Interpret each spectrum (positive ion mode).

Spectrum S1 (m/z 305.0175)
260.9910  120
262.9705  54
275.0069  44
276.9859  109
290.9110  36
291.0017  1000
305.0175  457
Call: Likely metal adduct ion. It comes off at 93 s. Collision energy 23.

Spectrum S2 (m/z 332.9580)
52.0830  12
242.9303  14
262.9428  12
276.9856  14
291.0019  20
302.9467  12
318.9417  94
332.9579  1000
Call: Losses from the precursor: CH2O to 302.9467. Formula candidates: C10H6ClN2O7S+ (53% of fragment height). It comes off at 94 s. Collision energy 23.

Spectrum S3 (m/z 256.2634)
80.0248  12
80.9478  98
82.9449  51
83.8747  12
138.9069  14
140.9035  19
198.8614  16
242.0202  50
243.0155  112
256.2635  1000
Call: Ion formula probably C16H34NO+. Possibly formed in the source. It comes off at 94 s. Collision energy 23.

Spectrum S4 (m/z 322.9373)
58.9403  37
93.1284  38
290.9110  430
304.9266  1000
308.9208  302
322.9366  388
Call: Likely inorganic or metal-containing ion. It comes off at 94 s. Collision energy 23.

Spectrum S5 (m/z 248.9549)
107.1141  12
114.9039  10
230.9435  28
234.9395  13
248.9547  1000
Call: Likely inorganic or metal-containing ion. It comes off at 95 s. Collision energy 23.

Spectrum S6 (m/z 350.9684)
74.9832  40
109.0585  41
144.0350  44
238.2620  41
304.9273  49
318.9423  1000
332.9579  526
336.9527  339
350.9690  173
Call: Likely inorganic or metal-containing ion. It comes off at 95 s. Collision energy 23.

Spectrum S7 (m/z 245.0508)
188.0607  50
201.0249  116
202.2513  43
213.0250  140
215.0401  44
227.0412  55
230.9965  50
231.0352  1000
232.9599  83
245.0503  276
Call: Losses from the precursor: CH4O to 213.0250. Formula candidates: C9H14N2O2PS+ (60% of fragment height). It comes off at 95 s. Collision energy 23.

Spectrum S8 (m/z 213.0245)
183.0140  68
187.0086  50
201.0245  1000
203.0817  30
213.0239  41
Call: Formula candidates: C9H10ClN2S+ (66% of fragment height); C6H13O4S2+ (81% of fragment height). The first would be C9H9ClN2S as [M+H]+. It comes off at 95 s. Collision energy 23.

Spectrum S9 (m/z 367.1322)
90.0553  100 <C3H8NO2+>
136.0759  119 <C8H10NO+ (*NC(=O)Cc1ccccc1)>
160.0427  1000 <C6H10NO2S+ (*C1NC(C(=O)O)C(C)(C)S1)>
186.0587  122 <C8H12NO2S+>
202.0657  120
208.0966  100 <C11H14NO3+ (*C(NC(=O)Cc1ccccc1)C(=O)OC)>
217.0647  220
334.9556  255
335.1072  397
367.1328  458 <C17H23N2O5S+ precursor>
Call: [M+H]+ of C17H22N2O5S, probably COC(=O)C(NC(=O)Cc1ccccc1)C1NC(C(=O)O)C(C)(C)S1. It comes off at 95 s. Collision energy 23.
Candidates for C17H22N2O5S [M+H]+, with the chance of each: COC(=O)C(NC(=O)Cc1ccccc1)C1NC(C(=O)O)C(C)(C)S1, p=0.73; something else, p=0.27

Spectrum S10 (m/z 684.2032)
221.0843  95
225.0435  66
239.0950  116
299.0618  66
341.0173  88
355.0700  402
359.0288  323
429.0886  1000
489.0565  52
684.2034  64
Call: Likely siloxane background ion. It comes off at 96 s. Collision energy 23.

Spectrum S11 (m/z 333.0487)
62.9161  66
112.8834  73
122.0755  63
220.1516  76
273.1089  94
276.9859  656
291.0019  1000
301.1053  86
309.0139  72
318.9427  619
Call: Losses from the precursor: C3H6 to 291.0019, C4H8 to 276.9859. The spectrum may be mixed. It comes off at 98 s. Collision energy 23.

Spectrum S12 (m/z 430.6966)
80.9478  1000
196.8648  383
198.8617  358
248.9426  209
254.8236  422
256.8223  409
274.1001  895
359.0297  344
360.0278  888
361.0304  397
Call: Likely inorganic or metal-containing ion. A better scan would help confirm this. It comes off at 98 s. Collision energy 23.

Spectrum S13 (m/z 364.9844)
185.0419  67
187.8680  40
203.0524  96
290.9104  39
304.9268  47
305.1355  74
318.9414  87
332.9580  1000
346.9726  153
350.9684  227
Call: Likely inorganic or metal-containing ion. It comes off at 99 s. Collision energy 23.

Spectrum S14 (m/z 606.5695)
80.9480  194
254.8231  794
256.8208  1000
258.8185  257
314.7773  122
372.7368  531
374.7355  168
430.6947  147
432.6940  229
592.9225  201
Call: Likely inorganic or metal-containing ion. It comes off at 99 s. Collision energy 23.

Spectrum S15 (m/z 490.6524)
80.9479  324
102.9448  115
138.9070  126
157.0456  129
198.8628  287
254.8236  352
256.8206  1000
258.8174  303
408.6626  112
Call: Likely inorganic or metal-containing ion. It comes off at 99 s. Collision energy 23.

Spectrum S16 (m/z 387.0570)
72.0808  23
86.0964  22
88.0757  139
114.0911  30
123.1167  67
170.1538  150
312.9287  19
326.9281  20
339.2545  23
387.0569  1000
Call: No confident match or formula. It comes off at 100 s. Collision energy 23.

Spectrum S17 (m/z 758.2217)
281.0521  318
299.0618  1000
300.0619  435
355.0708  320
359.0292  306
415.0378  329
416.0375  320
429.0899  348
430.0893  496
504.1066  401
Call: Unknown. It comes off at 100 s. Collision energy 23.

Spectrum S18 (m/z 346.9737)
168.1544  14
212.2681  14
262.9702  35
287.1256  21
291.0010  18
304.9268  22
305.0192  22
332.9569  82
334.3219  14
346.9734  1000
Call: Losses from the precursor: C3H6 to 304.9268. Formula candidates: C16H12BrO2S+ (46% of fragment height). It comes off at 100 s. Collision energy 23.

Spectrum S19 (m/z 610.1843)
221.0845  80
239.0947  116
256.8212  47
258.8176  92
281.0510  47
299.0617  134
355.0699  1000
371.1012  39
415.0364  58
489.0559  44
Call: Likely siloxane background ion. It comes off at 100 s. Collision energy 23.

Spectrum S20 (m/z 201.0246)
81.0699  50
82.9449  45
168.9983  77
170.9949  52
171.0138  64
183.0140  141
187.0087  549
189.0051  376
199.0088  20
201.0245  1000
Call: Losses from the precursor: H2O to 183.0140, CH2O to 171.0138, CH4O to 168.9983. It comes off at 101 s. Collision energy 23.

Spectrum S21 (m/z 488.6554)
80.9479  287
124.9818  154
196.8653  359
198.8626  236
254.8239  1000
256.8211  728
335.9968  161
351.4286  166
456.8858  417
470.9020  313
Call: Likely inorganic or metal-containing ion. It comes off at 101 s. Collision energy 23.

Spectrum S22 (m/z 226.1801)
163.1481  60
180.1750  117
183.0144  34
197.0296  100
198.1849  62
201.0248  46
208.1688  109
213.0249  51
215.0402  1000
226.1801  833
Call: Ion formula C13H24NO2+; adduct and structure open. A better scan would help confirm this. Some main peaks are unassigned, so the spectrum may be mixed. It comes off at 102 s. Collision energy 23.

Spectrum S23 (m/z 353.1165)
99.9209  98
162.1278  1000 <C11H16N+>
244.1567  409 <C15H20N2O+•>
293.0007  112
309.1265  115 <C15H21N2O3S+>
320.9403  389
334.9557  229
338.9514  156
345.1932  110
Call: Ion formula probably C16H21N2O5S+. This ion alone may not settle the call. It comes off at 102 s. Collision energy 23.

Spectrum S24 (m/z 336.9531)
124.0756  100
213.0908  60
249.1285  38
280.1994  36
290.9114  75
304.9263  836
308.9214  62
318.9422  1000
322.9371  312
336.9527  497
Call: Likely inorganic or metal-containing ion. It comes off at 103 s. Collision energy 23.

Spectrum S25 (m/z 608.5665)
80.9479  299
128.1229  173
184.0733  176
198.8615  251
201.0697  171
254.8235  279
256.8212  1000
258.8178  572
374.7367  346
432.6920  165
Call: Likely inorganic or metal-containing ion. It comes off at 104 s. Collision energy 23.

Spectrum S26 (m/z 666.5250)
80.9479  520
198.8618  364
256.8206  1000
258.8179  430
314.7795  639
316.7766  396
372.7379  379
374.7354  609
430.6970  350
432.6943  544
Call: Likely inorganic or metal-containing ion. It comes off at 104 s. Collision energy 23.

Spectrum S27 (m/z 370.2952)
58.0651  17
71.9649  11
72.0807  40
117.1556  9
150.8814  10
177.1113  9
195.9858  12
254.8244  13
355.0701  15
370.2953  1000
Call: Ion formula probably C21H40NO4+. It comes off at 106 s. Collision energy 23.

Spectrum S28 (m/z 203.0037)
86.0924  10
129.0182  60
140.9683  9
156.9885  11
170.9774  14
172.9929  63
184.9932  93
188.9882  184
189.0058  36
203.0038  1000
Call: Losses from the precursor: H2O to 184.9932, CH2O to 172.9929. It comes off at 107 s. Collision energy 23.

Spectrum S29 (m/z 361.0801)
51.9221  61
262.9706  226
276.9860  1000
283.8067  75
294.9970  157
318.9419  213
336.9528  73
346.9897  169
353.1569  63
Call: Formula candidates: C19H22BrO2+ (39% of fragment height). It comes off at 107 s. Collision energy 23.

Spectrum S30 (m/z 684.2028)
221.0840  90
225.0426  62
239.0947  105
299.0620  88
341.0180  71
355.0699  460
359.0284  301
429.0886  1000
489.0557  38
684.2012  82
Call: Likely siloxane background ion. It comes off at 107 s. Collision energy 23.

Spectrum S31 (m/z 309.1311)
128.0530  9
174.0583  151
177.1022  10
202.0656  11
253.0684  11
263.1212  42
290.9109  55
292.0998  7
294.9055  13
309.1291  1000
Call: Ion formula C14H22NaO6+; adduct and structure open. This ion alone may not settle the call. The spectrum may be mixed. It comes off at 108 s. Collision energy 23.

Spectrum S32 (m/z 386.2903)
51.8967  60
88.0757  459 <C4H10NO+>
123.1170  294 <C9H15+>
148.0088  56
170.1538  489 <C10H20NO+>
217.1437  62 <C11H21O4+>
297.0808  62
298.9428  57
339.2539  105
386.2904  1000 <C21H40NO5+ precursor>
Call: Ion formula probably C21H40NO5+. Class: Fatty Acyls. It comes off at 111 s. Collision energy 23.
Candidates for C21H39NO5 [M+H]+, with the chance of each: COC(=O)CCCCCCCCC(=O)OC1CC(C)(C)N(OC)C(C)(C)C1, p=0.18; something else, p=0.82

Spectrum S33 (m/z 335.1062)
116.0706  32 <C5H10NO2+>
160.0423  25 <C6H10NO2S+>
215.8351  20
217.0641  274 <C8H13N2O3S+>
220.0431  78 <C11H10NO2S+>
244.1562  24
278.9830  29
292.9988  44
320.9385  36
335.1056  1000 <C16H19N2O4S+ precursor>
Call: [M+H]+ of C16H18N2O4S; a weak lead is Penicillin G, CC1(C)SC2C(NC(=O)Cc3ccccc3)C(=O)N2C1C(=O)O or something close to it. It comes off at 111 s. Collision energy 23.
Candidates for C16H18N2O4S [M+H]+, with the chance of each: Penicillin G, CC1(C)SC2C(NC(=O)Cc3ccccc3)C(=O)N2C1C(=O)O, p=0.69; CC1(C)SC2(NC(=O)Cc3ccccc3)CC(=O)N2C1C(=O)O, p=0.07; CC1(C)SC(C2N=C(Cc3ccccc3)OC2=O)NC1C(=O)O, p=0.06; CC(C)(S)C1C(=O)OC2C(NC(=O)Cc3ccccc3)C(=O)N21, p=0.06; benzylpenillic acid, CC1(C)SC2C(C(=O)O)N=C(Cc3ccccc3)N2C1C(=O)O, p=0.03; something else, p=0.09

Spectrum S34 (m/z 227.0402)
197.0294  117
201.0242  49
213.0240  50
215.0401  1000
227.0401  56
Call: Formula candidates: C10H12ClN2S+ (66% of fragment height); C7H15O4S2+ (69% of fragment height). The first would be C10H11ClN2S as [M+H]+. Assuming C10H12ClN2S+: main product ions: 213.0240 C9H10ClN2S+, 201.0242 C8H10ClN2S+. It comes off at 113 s. Collision energy 23.

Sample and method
Sample origin: Homo sapiens
Mass spectrometer: Thermo Orbitrap Exploris 240
Sample metadata: strain: HFF-hTERT fibroblasts; time: 72 hours post infection; treatment: HCMV infection (TB40/E-GFP); material: cultured fibroblast cells; chromatography: Reversed phase; Phenomenex Kinetex C18 (100 x 2.1mm,2.6um)
Data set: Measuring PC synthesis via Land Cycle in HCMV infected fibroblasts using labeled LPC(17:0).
